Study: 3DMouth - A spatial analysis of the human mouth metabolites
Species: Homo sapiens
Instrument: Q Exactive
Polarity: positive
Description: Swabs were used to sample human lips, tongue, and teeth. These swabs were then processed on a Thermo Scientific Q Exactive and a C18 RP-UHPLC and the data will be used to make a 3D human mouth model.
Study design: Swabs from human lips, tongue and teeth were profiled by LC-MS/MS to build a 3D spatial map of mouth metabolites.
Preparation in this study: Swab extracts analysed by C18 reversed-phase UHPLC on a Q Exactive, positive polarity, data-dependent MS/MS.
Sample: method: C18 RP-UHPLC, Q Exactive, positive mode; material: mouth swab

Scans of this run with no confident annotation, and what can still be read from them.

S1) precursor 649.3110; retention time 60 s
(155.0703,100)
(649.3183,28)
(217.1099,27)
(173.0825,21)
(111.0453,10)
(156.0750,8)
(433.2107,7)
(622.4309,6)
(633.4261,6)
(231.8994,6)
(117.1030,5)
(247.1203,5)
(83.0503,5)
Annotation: Ion formula probably C30H49O15+. (p = 0.66).
Possible structures for C30H48O15 [M+H]+ (probability): O=C1CCCCC(=O)OCCOCCOC(=O)CCCCC(=O)OCCOCCOC(=O)CCCCC(=O)OCCOCCO1 (in silico) 22%; other 78%
Assigned peaks: 433.2107: C20H33O10+; 247.1203: C11H19O6+; 217.1099: C10H17O5+; 111.0453: C6H7O2+; 83.0503: C5H7O+

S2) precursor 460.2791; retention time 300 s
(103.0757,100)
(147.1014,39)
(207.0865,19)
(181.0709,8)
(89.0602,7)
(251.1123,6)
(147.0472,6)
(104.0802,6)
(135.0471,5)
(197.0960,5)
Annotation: Ion formula probably C19H42NO11+. The call may need more than this one scan. (p = 0.66).
Possible structures for C19H38O11 [M+NH4]+ (probability): O=C(O)CCOCCOCCOCCOCCOCCOCCOCCOCCO 7%; COC(=O)COCCOCCOCCOCCOCCOCCOCCOCCO 5%; other 88%
Assigned peaks: 251.1123: C10H19O7+; 207.0865: C8H15O6+; 197.0960: C14H13O+; 181.0709: C6H13O6+; 147.1014: C7H15O3+; 103.0757: C5H11O2+; 89.0602: C4H9O2+

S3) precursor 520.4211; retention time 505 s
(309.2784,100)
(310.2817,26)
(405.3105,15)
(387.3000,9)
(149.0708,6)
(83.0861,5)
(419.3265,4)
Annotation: Ion C28H58NO7+, likely [M+NH4]+ of C28H54O7; structure open. Some main peaks are unassigned, so the spectrum may be mixed.

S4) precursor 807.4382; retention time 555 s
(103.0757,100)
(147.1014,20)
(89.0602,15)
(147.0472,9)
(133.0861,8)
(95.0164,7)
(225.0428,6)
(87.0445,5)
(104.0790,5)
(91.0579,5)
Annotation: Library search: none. Formula: undetermined. Fragments with one fitting formula: 89.0602 C4H9O2+, 87.0445 C4H7O2+.
